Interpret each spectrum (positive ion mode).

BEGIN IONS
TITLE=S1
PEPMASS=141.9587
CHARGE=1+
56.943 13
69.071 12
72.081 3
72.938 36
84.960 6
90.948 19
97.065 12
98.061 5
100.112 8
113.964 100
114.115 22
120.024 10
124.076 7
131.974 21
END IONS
Reads as inorganic or metal-containing ion. RT = 0.4 min

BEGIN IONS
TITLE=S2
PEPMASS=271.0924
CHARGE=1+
57.034 3
70.066 7 C4H8N+
73.029 3
84.081 14 C5H10N+
85.029 4
97.029 5 C5H5O2+
132.077 6
139.050 100 C6H7N2O2+
140.034 15 C6H6NO3+
140.054 6
152.071 7 C8H10NO2+
157.990 8
173.129 3
175.119 4
176.095 4
203.995 4
217.975 3
271.092 3 precursor
END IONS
Likely formula C11H14N2O6 ([M+H]+, ion C11H15N2O6+). RT = 0.4 min.
Ranked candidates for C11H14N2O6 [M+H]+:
  1 Beta-ribofuranosylpyridin-4-one 3-carboxamide, NC(=O)c1cn(C2OC(CO)C(O)C2O)ccc1=O 13%
  none of these 87%

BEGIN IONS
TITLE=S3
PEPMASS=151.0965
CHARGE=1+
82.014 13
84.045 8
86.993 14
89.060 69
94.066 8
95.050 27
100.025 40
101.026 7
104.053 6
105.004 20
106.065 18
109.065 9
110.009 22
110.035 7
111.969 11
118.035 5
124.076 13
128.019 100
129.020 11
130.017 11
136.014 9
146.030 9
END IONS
The ion is C6H15O4+. Much of the strong signal is not assigned to this ion. RT = 0.4 min

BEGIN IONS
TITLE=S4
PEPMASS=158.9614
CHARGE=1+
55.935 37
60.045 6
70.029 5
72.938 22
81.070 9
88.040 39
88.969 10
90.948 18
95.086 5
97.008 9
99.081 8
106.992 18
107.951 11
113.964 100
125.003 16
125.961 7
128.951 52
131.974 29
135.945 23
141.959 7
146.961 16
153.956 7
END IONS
Reads as inorganic or metal-containing ion. RT = 0.4 min

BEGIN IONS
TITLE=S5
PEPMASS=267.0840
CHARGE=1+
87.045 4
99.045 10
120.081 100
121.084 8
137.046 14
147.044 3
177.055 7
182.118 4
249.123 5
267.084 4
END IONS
Small ions: 137.046 C5H5N4O+, 120.081 C8H10N+, 99.045 C5H7O2+. Commonly read as 120.081 (phenylalanine immonium), though other structures fit. No confident formula. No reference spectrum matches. RT = 0.5 min

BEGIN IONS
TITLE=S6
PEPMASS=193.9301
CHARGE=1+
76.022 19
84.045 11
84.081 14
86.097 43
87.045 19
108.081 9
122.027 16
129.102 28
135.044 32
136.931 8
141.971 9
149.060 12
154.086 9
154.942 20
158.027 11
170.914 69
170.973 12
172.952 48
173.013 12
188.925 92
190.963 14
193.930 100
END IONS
Reads as inorganic or metal-containing ion. RT = 0.5 min

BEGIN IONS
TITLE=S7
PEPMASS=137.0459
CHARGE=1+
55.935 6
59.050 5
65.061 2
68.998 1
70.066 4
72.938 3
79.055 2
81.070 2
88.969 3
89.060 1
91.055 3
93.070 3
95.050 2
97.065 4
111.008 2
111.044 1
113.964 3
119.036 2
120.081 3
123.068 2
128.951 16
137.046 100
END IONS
Ion formula probably C5H5N4O+. This scan alone may not settle the call. RT = 0.5 min

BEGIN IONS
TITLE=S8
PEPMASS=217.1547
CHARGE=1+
61.040 34
70.066 11 C4H8N+
71.050 15 C4H7O+
72.081 22 C4H10N+
84.045 12 C4H6NO+
86.061 42 C4H8NO+
93.070 12 C7H9+
97.029 12 C5H5O2+
97.065 29 C6H9O+
99.045 56 C5H7O2+
121.029 19
130.050 14 C5H8NO3+ (loss of C5H13N)
139.075 27 C8H11O2+ (loss of C2H10N2O)
141.091 37 C8H13O2+ (loss of C2H8N2O)
154.942 34
157.086 14 C8H13O3+ (loss of C2H8N2)
171.149 11 C9H19N2O+ (loss of CH2O2)
172.952 100
176.972 17
190.029 13
190.963 22
217.154 24 precursor
END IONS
Ion formula probably C10H21N2O3+. RT = 0.5 min

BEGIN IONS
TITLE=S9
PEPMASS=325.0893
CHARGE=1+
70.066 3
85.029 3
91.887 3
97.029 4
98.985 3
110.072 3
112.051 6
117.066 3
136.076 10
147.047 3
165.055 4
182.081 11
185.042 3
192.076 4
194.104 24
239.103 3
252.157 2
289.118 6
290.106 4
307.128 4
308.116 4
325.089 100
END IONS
Small ions: 136.076 C8H10NO+, 117.066 C4H9N2O2+, 112.051 C4H6N3O+, 110.072 C5H8N3+, 97.029 C5H5O2+, 85.029 C4H5O2+, 70.066 C4H8N+. Commonly read as 136.076 (tyrosine immonium), though other structures fit. No confident formula. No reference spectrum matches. RT = 0.5 min

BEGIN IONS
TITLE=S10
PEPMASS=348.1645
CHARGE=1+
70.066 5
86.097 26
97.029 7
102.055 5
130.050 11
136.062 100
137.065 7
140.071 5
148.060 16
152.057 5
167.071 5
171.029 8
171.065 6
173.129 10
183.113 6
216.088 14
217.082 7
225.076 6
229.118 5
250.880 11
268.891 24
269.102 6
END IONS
Small ions: 173.129 C8H17N2O2+, 171.065 C8H11O4+, 167.071 C9H11O3+, 136.062 C5H6N5+, 130.050 C5H8NO3+, 102.055 C4H8NO2+, 97.029 C5H5O2+, 86.097 C5H12N+. Commonly read as 136.062 (protonated adenine), 86.097 (leucine or isoleucine immonium), though other structures fit. No confident formula. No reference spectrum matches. RT = 0.5 min

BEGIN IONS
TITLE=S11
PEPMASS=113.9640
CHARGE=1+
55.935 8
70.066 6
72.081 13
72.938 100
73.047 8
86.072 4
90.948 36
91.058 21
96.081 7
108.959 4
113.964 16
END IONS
Probably not a sample metabolite as such: iron adduct ion, FeC2H4NO+. RT = 0.5 min

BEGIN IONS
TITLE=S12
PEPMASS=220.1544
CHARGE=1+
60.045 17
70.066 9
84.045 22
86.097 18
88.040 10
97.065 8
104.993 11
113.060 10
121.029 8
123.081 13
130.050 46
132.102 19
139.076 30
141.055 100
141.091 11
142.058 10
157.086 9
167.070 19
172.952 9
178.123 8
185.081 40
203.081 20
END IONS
Ion formula probably C10H22NO4+. Much of the strong signal is not assigned to this ion. RT = 0.5 min

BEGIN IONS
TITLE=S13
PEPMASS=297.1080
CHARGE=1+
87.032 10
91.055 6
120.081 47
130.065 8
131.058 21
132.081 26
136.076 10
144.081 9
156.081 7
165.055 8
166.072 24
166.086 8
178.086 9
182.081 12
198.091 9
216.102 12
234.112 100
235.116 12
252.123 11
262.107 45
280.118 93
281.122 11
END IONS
The ion is C13H17N2O6+. RT = 0.5 min

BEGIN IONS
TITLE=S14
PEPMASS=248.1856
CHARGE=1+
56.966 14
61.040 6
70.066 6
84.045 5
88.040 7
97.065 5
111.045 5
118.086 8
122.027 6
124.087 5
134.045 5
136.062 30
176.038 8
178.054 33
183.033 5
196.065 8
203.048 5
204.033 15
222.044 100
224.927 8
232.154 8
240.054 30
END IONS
Ion formula probably C12H26NO4+. This scan alone may not settle the call. Much of the strong signal is not assigned to this ion. RT = 0.5 min

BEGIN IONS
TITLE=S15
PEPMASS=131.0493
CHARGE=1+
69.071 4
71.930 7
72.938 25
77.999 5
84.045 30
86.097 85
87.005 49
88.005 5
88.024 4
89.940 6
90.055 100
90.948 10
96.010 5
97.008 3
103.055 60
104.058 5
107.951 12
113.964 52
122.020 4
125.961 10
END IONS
Precursor loses CO to 103.055. Small ions: 103.055 C8H7+. No confident formula. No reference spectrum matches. RT = 0.5 min

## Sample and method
Sample origin: Homo sapiens
Acquired on: Q Exactive
Study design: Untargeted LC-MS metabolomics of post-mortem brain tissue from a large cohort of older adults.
Material: brain tissue
Dataset: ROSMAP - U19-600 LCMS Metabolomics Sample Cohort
